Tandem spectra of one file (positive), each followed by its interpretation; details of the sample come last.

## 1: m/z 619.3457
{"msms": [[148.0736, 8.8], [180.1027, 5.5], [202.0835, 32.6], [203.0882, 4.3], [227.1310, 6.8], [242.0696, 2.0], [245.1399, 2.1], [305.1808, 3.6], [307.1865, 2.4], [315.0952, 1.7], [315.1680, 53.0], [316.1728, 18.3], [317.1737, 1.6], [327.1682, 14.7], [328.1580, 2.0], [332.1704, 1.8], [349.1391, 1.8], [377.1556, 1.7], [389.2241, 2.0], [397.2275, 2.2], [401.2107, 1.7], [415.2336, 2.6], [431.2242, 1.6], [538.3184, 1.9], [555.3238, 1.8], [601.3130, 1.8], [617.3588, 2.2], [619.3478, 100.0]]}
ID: [M+Na]+ of C33H48N4O6, probably Stercobilinogen, CCC1C(=O)NC(Cc2[nH]c(Cc3[nH]c(CC4NC(=O)C(C)C4CC)c(C)c3CCC(=O)O)c(CCC(=O)O)c2C)C1C. Estimated probability 0.73. Observed at 281 s.
Candidates for C33H48N4O6 [M+Na]+, with the chance of each: Stercobilinogen, CCC1C(=O)NC(Cc2[nH]c(Cc3[nH]c(CC4NC(=O)C(C)C4CC)c(C)c3CCC(=O)O)c(CCC(=O)O)c2C)C1C, p=0.73 | other, p=0.27

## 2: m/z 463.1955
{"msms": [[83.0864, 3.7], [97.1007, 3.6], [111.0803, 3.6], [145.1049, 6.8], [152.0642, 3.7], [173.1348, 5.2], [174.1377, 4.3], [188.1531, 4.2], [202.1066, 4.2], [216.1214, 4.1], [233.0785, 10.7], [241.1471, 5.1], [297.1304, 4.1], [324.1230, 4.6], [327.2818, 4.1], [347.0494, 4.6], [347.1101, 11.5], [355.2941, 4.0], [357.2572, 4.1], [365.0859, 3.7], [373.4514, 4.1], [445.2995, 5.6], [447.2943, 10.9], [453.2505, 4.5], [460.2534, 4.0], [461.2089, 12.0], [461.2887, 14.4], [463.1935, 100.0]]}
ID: Fragments with one fitting formula: 97.1007 C7H13+, 83.0864 C6H11+. No confident formula. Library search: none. Observed at 278 s.

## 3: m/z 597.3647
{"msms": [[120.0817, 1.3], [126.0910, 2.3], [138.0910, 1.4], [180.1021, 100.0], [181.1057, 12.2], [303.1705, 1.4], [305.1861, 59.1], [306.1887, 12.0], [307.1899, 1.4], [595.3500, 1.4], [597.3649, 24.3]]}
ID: [M+H]+ of C33H48N4O6, probably Stercobilinogen, CCC1C(=O)NC(Cc2[nH]c(Cc3[nH]c(CC4NC(=O)C(C)C4CC)c(C)c3CCC(=O)O)c(CCC(=O)O)c2C)C1C. Likely class: Tetrapyrroles and derivatives. Estimated probability 0.72. Observed at 280 s.
Candidates for C33H48N4O6 [M+H]+, with the chance of each: Stercobilinogen, CCC1C(=O)NC(Cc2[nH]c(Cc3[nH]c(CC4NC(=O)C(C)C4CC)c(C)c3CCC(=O)O)c(CCC(=O)O)c2C)C1C, p=0.72 | other, p=0.28

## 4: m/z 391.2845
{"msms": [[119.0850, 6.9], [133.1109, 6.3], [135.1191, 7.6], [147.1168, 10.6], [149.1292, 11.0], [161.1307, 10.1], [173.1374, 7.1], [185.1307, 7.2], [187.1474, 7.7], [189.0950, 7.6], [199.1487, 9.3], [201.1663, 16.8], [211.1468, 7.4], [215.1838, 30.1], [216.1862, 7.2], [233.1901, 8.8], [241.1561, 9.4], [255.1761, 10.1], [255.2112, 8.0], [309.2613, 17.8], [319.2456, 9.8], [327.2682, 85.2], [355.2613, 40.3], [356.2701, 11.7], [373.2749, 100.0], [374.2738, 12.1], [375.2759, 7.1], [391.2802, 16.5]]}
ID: Mass differences fit H2O to 373.2749, CH2O2 + H2O to 327.2682. Ion formula C24H39O4+; adduct and structure open. A better scan would help confirm this. Estimated probability 0.98. Observed at 278 s.
Candidates for C24H38O4 [M+H]+, with the chance of each: 12-Ketolithocholic acid, CC(CCC(=O)O)C1CCC2C3CCC4CC(O)CCC4(C)C3CC(=O)C12C, p=0.06 | CC(CCC(=O)O)C1CCC2C3CCC4CCCCC4(C)C3C(=O)C(O)C12C, p=0.05 | CCC1C(=O)C2C3CCC(C(C)C(=O)O)C3(C)CCC2C2(C)CCC(O)CC12, p=0.04 | other, p=0.85

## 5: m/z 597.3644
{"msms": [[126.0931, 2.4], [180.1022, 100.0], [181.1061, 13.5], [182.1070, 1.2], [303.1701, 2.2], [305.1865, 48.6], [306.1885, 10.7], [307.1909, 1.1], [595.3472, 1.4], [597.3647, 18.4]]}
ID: [M+H]+ of C33H48N4O6, probably Stercobilinogen, CCC1C(=O)NC(Cc2[nH]c(Cc3[nH]c(CC4NC(=O)C(C)C4CC)c(C)c3CCC(=O)O)c(CCC(=O)O)c2C)C1C. Estimated probability 0.72. Observed at 280 s.
Candidates for C33H48N4O6 [M+H]+, with the chance of each: Stercobilinogen, CCC1C(=O)NC(Cc2[nH]c(Cc3[nH]c(CC4NC(=O)C(C)C4CC)c(C)c3CCC(=O)O)c(CCC(=O)O)c2C)C1C, p=0.72 | other, p=0.28

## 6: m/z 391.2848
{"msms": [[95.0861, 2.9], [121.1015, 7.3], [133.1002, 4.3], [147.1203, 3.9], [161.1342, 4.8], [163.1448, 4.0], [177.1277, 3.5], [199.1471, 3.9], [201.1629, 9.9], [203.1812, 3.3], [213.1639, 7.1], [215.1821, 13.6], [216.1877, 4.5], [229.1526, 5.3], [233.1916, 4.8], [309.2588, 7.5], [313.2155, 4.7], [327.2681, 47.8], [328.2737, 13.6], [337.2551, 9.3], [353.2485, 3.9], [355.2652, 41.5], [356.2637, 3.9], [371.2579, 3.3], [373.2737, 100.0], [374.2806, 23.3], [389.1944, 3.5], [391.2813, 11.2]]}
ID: Mass differences fit H2O to 373.2737, CH2O2 + H2O to 327.2681. Tentatively 12-Ketolithocholic acid, CC(CCC(=O)O)C1CCC2C3CCC4CC(O)CCC4(C)C3CC(=O)C12C or a related isomer (C24H38O4, [M+H]+). Estimated probability 0.52. Observed at 279 s.
Candidates for C24H38O4 [M+H]+, with the chance of each: 12-Ketolithocholic acid, CC(CCC(=O)O)C1CCC2C3CCC4CC(O)CCC4(C)C3CC(=O)C12C, p=0.12 | 3beta-Hydroxy-11-oxo-5beta-cholan-24-oic Acid, CC(CCC(=O)O)C1CCC2C3CCC4CC(O)CCC4(C)C3C(=O)CC12C, p=0.08 | CC(CCC(=O)O)C1CCC2C3CCC4CCCCC4(C)C3C(=O)C(O)C12C, p=0.04 | 3a,7k-chenodeoxy-cholic-acid, CC(CCC(=O)O)C1CCC2C3C(=O)CC4CC(O)CCC4(C)C3CCC12C, p=0.04 | other, p=0.72

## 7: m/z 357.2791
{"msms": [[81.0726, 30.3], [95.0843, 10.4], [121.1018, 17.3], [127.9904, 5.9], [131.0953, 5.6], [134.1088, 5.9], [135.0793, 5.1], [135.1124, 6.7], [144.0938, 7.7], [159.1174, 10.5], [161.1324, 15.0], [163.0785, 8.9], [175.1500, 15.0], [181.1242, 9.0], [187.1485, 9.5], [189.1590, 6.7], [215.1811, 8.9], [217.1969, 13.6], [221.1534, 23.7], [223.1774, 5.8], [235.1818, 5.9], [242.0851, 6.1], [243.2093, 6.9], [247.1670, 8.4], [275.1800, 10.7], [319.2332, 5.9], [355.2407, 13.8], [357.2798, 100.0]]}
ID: Ion formula probably C24H37O2+. Observed at 279 s.

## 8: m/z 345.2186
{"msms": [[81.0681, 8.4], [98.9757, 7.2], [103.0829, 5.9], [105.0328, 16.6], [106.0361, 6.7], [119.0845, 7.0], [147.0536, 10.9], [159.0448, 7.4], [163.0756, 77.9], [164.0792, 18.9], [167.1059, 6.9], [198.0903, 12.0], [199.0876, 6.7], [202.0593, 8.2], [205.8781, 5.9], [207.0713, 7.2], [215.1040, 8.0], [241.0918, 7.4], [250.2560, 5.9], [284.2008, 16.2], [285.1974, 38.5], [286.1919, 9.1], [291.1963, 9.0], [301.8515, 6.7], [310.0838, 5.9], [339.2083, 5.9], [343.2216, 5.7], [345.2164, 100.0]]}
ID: Mass differences fit C2H4O2 to 285.1974. Likely formula C20H28N2O3 ([M+H]+, ion C20H29N2O3+). A better scan would help confirm this. Estimated probability 0.79. Observed at 279 s.

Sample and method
Organism or sample type: Homo sapiens
Instrument: maXis
Preparation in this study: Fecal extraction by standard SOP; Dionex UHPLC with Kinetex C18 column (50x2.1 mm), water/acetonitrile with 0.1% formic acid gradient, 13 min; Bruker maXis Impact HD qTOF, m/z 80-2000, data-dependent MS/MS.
Material: feces
Dataset: Danone fermentation study
